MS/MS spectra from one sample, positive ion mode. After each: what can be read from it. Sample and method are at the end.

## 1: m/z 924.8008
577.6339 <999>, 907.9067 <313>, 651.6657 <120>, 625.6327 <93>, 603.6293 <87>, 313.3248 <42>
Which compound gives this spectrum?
Ion formula probably C59H106NO6+. RT = 27.8 min

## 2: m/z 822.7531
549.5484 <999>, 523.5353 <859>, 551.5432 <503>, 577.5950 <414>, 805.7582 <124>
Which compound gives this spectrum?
Ion formula probably C51H100NO6+. This scan alone may not settle the call. RT = 27.8 min

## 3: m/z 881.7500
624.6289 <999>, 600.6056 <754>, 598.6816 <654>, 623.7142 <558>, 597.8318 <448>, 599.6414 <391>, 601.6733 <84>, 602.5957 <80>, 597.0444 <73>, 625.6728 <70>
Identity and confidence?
Ion formula probably C55H100NaO6+. The selected precursor is its M+2 isotope peak. RT = 27.9 min

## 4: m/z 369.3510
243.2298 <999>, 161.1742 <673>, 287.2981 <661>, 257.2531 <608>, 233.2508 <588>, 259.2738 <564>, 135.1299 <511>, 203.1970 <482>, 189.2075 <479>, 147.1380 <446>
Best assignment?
Ion formula probably C27H45+. This scan alone may not settle the call. Much of the strong signal is not assigned to this ion. RT = 27.9 min

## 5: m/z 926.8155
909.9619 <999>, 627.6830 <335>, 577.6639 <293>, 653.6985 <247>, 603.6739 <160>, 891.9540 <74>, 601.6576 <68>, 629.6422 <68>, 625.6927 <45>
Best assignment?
Ion formula probably C59H108NO6+. This scan alone may not settle the call. RT = 27.9 min

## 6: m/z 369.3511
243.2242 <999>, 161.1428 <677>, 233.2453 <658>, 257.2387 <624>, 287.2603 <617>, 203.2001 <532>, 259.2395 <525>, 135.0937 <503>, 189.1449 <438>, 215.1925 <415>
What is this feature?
Ion formula probably C27H45+. This scan alone may not settle the call. Much of the strong signal is not assigned to this ion. RT = 28.1 min

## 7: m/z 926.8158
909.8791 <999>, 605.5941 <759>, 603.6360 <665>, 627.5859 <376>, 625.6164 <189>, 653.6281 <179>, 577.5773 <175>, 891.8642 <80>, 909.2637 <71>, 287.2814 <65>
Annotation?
Ion formula probably C59H108NO6+. RT = 28.1 min

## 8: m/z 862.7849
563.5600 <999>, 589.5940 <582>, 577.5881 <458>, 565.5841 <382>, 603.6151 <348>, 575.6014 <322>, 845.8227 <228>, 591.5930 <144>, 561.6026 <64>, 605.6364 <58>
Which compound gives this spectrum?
The ion is C54H104NO6+. This scan alone may not settle the call. RT = 28.1 min

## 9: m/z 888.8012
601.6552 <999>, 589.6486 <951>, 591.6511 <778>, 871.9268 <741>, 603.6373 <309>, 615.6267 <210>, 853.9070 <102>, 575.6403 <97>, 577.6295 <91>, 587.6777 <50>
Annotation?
Ion formula probably C56H106NO6+. RT = 28.1 min

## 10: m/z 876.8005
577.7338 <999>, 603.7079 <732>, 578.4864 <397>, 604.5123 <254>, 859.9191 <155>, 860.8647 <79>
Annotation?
Ion formula probably C55H106NO6+. This scan alone may not settle the call. RT = 28.1 min

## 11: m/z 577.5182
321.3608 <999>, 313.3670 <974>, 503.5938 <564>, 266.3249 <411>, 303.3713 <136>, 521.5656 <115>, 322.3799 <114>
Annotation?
The ion is C37H69O4+. This scan alone may not settle the call. RT = 28.1 min

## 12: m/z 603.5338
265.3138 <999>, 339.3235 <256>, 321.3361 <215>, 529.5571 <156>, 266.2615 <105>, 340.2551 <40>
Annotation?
The ion is C39H71O4+. This scan alone may not settle the call. RT = 28.1 min

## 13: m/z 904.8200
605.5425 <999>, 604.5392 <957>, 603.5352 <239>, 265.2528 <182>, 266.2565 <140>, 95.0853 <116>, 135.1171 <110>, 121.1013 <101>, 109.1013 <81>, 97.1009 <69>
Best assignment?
Ion formula probably C57H108NO6+. The selected precursor is its M+2 isotope peak. RT = 28.1 min

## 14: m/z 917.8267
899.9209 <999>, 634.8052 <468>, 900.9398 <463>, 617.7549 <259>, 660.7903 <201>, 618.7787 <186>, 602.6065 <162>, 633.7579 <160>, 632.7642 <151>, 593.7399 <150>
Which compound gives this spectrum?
Ion formula probably C57H109N2O6+. This scan alone may not settle the call. RT = 28.2 min

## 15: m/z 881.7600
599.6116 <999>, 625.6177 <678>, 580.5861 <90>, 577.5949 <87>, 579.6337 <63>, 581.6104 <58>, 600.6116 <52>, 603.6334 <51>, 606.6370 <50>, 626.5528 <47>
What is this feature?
Ion C55H102NaO6+, likely [M+Na]+ of C55H102O6; structure open. Class: Glycerolipids. This scan alone may not settle the call. (p = 0.90). RT = 28.2 min

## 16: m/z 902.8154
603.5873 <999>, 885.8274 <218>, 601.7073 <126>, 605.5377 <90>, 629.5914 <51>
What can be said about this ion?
The ion is C57H108NO6+. This scan alone may not settle the call. RT = 28.2 min

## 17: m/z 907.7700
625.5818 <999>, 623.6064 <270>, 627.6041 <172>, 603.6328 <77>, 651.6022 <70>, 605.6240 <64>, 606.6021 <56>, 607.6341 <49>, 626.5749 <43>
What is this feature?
The ion is C57H104NaO6+. This scan alone may not settle the call. RT = 28.3 min

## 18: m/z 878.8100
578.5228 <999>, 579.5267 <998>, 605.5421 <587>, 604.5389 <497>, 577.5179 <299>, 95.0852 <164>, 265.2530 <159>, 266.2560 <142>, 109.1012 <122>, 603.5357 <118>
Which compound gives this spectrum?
Ion formula probably C55H106NO6+. The selected precursor is its M+2 isotope peak. RT = 28.3 min

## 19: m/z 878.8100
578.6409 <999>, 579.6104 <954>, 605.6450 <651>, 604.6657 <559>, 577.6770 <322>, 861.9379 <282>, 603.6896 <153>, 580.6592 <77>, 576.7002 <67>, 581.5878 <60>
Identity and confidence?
Ion formula probably C55H106NO6+. The selected precursor is its M+2 isotope peak. RT = 28.3 min

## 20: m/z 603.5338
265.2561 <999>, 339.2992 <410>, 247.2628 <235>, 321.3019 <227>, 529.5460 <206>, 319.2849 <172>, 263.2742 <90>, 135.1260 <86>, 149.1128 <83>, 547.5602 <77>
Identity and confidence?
Ion formula probably C39H71O4+. RT = 28.3 min

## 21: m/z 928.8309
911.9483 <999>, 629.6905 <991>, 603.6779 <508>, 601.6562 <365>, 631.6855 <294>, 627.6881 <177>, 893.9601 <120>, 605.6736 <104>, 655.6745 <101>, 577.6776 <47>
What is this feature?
Ion formula probably C59H110NO6+. RT = 28.3 min

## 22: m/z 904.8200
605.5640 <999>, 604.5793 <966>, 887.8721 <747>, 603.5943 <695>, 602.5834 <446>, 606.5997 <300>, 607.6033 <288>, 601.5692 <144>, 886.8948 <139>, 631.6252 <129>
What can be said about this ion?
Ion formula probably C57H108NO6+. The selected precursor is its M+2 isotope peak. RT = 28.3 min

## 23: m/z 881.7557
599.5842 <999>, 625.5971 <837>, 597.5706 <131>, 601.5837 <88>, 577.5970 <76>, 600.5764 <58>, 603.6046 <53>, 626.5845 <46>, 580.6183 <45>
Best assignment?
The ion is C55H102NaO6+. This scan alone may not settle the call. RT = 28.3 min

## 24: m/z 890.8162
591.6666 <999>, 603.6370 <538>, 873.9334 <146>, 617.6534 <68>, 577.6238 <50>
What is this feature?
The ion is C56H108NO6+. Class: Glycerolipids. This scan alone may not settle the call. (p = 0.98). RT = 28.4 min

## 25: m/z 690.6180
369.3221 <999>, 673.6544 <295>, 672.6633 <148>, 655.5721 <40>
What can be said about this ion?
Ion formula probably C47H80NO2+. This scan alone may not settle the call. Much of the strong signal is not assigned to this ion. RT = 28.4 min

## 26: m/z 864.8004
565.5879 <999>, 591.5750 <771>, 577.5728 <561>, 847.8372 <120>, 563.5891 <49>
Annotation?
The ion is C54H106NO6+. This scan alone may not settle the call. RT = 28.4 min

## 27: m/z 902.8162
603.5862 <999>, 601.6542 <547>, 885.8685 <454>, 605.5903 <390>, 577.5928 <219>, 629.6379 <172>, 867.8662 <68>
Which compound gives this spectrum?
Ion formula probably C57H108NO6+. RT = 28.4 min

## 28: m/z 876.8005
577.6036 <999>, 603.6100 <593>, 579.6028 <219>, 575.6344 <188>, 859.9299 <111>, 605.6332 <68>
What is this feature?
The ion is C55H106NO6+. This scan alone may not settle the call. RT = 28.4 min

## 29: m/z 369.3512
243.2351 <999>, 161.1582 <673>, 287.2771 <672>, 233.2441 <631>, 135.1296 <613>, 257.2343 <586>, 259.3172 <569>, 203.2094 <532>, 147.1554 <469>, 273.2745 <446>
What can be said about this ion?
The ion is C27H45+. This scan alone may not settle the call. Much of the strong signal is not assigned to this ion. RT = 28.4 min

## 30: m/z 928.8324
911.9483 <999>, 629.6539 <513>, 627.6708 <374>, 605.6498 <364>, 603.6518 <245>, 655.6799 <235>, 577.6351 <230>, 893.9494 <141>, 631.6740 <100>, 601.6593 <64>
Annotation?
Ion formula probably C59H110NO6+. RT = 28.4 min

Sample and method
Organism or sample type: Homo sapiens
Acquired on: LTQ Velos ETD
Study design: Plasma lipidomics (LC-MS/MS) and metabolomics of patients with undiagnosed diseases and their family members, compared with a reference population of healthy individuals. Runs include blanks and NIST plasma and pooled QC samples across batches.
Method: LC-MS/MS lipidomics, positive mode
Material: blood plasma
Study: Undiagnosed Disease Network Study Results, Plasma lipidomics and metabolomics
